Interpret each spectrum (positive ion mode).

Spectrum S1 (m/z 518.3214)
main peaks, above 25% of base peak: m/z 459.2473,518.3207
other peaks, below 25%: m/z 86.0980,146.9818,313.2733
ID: A weak lead: LPC 16:0, C24H50NO7P, [M+Na]+. Retention time: 1.5 min.
Peak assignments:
146.9818: C2H5NaO4P+
313.2733: C19H37O3+
459.2473: C21H41NaO7P+ loss of C3H9N
518.3207: precursor

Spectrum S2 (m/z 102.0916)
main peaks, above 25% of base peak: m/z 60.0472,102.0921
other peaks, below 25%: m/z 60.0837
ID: Best ion formula, uncertain: C5H12NO+. Retention time: 2.0 min.

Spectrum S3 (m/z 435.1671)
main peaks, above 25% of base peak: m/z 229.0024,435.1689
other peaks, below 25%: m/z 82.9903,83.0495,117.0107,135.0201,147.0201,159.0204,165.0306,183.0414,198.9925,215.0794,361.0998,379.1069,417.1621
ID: Likely formula C19H32O7P2 ([M+H]+, ion C19H33O7P2+). Retention time: 1.9 min.
Peak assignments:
147.0201: C5H8O3P+
159.0204: C6H8O3P+
165.0306: C5H10O4P+
229.0024: C5H11O6P2+
379.1069: C15H25O7P2+ loss of C4H8
435.1689: precursor
Candidates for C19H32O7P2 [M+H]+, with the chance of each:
CC(C)(C)c1ccc(OP2OCC(CO)(COP(O)O)CO2)c(C(C)(C)C)c1 (in silico) 0.18
not listed 0.82

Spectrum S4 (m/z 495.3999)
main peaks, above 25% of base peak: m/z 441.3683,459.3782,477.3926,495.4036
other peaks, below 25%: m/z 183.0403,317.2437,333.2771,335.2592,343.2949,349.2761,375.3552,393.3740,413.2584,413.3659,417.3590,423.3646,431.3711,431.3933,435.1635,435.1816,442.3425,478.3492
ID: Best ion formula, uncertain: C30H55O5+. A better scan would help confirm this. Retention time: 1.9 min.

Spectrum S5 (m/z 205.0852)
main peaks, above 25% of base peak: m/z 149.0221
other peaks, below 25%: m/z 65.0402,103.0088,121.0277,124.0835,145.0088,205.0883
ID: Best ion formula, uncertain: C12H13O3+. The call may need more than this one scan. Retention time: 2.0 min.

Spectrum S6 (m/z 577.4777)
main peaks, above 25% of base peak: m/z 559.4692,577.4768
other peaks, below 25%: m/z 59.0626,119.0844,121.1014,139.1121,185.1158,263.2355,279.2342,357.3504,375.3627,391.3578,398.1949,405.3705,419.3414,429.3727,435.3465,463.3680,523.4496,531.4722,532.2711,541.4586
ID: Losses from the precursor: H2O to 559.4692, 2 H2O to 541.4586. Tentative formulas, best first: C36H65O5+ (score 0.78, explains 66%); C34H66NaO5+ (score 0.21, explains 66%). Top candidate: [M+H]+ of C36H64O5. If C36H65O5+: peaks explained: 559.4692 C36H63O4+, 541.4586 C36H61O3+, 523.4496 C36H59O2+, 435.3465 C27H47O4+, 429.3727 C29H49O2+, 405.3705 C27H49O2+, 391.3578 C26H47O2+, 375.3627 C26H47O+, 263.2355 C18H31O+. Retention time: 2.3 min.

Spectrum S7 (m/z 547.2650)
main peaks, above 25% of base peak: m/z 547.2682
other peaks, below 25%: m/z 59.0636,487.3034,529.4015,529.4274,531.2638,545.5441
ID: Best ion formula, uncertain: C25H45N2O7P2+. This ion alone may not settle the call. Retention time: 2.1 min.

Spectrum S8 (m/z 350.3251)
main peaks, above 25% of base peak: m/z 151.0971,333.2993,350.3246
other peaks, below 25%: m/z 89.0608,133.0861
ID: [M+NH4]+ of C19H40O4; a weak lead is 2-[2-(2-tridecoxyethoxy)ethoxy]ethanol, CCCCCCCCCCCCCOCCOCCOCCO or something close to it. Class: Organooxygen compounds. Retention time: 2.2 min.
Peak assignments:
151.0971: C6H15O4+
333.2993: C19H41O4+ loss of NH3
350.3246: precursor
Candidates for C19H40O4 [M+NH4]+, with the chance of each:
2-[2-(2-tridecoxyethoxy)ethoxy]ethanol, CCCCCCCCCCCCCOCCOCCOCCO 0.51
not listed 0.49

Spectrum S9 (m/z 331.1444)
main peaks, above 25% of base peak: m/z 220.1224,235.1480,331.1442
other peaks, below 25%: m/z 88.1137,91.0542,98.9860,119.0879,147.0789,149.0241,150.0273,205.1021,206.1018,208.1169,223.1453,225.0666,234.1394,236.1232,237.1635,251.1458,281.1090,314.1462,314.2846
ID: By mass alone: 91.0542 C7H7+. Tentative formulas, best first: C19H24O3P+ (score 0.33, explains 55%). Retention time: 2.4 min.

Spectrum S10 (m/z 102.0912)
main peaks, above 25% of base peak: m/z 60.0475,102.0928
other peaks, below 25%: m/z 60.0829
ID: Best ion formula, uncertain: C5H12NO+. Retention time: 1.3 min.

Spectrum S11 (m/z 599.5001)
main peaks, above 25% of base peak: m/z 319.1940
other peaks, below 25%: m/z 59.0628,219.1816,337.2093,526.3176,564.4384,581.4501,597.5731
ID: Best ion formula, uncertain: C34H67N2O6+. This ion alone may not settle the call. Retention time: 1.9 min.

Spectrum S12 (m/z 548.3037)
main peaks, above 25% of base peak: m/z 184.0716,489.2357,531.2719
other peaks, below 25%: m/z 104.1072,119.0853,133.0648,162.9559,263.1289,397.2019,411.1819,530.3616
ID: By mass alone: 119.0853 C9H11+, 104.1072 C5H14NO+. Possible markers: 104.1072 (choline). Retention time: 1.9 min.

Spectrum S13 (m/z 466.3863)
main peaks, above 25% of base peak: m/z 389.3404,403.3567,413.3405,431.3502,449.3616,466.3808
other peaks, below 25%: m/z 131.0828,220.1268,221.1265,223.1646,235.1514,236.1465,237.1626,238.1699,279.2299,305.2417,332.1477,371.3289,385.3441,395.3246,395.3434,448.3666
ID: Losses from the precursor: NH3 to 449.3616, H2O + NH3 to 431.3502. Tentative formulas, best first: C28H52NO4+ (score 0.95, explains 56%). If C28H52NO4+: main product ions: 449.3616 C28H49O4+, 431.3502 C28H47O3+, 413.3405 C28H45O2+, 403.3567 C27H47O2+, 389.3404 C26H45O2+, 371.3289 C26H43O+, 237.1626 C18H21+. Retention time: 1.9 min.

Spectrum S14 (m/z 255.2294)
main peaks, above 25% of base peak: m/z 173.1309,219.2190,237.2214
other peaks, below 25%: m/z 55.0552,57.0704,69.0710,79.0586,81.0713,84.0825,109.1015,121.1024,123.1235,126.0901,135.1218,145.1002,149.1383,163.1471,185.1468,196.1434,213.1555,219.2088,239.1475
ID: Losses from the precursor: 2 H2O to 219.2088. Retention time: 2.2 min.

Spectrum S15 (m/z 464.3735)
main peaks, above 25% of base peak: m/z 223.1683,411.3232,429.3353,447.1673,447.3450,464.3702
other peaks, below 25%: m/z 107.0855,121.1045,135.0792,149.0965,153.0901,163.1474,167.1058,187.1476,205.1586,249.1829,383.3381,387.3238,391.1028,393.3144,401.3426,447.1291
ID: By mass alone: 163.1474 C12H19+, 149.0965 C10H13O+. Retention time: 1.5 min.

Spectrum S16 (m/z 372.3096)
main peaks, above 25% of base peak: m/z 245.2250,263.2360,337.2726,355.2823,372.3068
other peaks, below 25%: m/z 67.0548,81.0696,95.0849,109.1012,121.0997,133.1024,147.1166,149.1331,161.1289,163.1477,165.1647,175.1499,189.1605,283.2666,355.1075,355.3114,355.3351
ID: Losses from the precursor: H2O + NH3 to 337.2726. Tentative formulas, best first: C21H42NO4+ (score 0.90, explains 57%). If C21H42NO4+: peaks explained: 337.2726 C21H37O3+, 263.2360 C18H31O+, 245.2250 C18H29+, 163.1477 C12H19+, 149.1331 C11H17+, 147.1166 C11H15+, 109.1012 C8H13+, 95.0849 C7H11+, 81.0696 C6H9+, 67.0548 C5H7+. Retention time: 2.3 min.

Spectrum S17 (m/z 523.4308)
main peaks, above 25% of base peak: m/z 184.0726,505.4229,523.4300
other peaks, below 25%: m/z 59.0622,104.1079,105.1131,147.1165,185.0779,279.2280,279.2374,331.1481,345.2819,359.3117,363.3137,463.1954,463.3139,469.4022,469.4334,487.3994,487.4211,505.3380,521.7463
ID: Losses from the precursor: H2O to 505.4229, 3 H2O to 469.4022. By mass alone: 105.1131 C3H13N4+. Retention time: 2.3 min.

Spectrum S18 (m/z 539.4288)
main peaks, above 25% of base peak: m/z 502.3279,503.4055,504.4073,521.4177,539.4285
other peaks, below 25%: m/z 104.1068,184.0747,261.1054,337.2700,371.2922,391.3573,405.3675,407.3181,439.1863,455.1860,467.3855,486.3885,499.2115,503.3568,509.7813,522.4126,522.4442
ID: Best ion formula, uncertain: C32H59O6+. A better scan would help confirm this. Retention time: 1.3 min.

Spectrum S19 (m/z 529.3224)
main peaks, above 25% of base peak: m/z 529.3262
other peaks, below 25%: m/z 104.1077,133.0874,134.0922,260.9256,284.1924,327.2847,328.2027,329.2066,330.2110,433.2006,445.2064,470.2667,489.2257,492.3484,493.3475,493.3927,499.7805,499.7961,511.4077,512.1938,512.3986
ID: Losses from the precursor: HCl to 493.3475. By mass alone: 104.1077 C5H14NO+. Possible markers: 104.1077 (choline). Retention time: 2.0 min.

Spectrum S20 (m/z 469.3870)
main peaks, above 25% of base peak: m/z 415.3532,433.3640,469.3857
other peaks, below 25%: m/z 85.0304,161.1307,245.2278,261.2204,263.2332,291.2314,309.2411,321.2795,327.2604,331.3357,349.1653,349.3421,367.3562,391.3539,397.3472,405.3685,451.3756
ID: Best ion formula, uncertain: C28H53O5+. A better scan would help confirm this. Retention time: 1.4 min.

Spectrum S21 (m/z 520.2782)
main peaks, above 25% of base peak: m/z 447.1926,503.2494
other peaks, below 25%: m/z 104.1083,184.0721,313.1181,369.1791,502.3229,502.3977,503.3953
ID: Tentative formulas, best first: C28H37F3N3O3+ (score 0.14, explains 61%); C23H43N3O8P+ (score 0.13, explains 61%). Retention time: 2.0 min.

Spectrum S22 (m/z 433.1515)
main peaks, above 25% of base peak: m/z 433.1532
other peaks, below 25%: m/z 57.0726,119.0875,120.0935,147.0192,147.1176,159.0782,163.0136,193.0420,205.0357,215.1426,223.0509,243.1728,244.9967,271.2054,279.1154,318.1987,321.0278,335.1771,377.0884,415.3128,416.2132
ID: Losses from the precursor: H3PO4 to 335.1771. By mass alone: 147.1176 C11H15+. Retention time: 2.1 min.

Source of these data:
Species: Homo sapiens
Study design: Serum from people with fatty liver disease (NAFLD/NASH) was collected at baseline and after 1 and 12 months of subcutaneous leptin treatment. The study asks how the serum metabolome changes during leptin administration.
Sample: method: positive mode QTOF; clinical group: fatty liver disease (NAFLD); time: baseline; material: serum; treatment: subcutaneous leptin
Project: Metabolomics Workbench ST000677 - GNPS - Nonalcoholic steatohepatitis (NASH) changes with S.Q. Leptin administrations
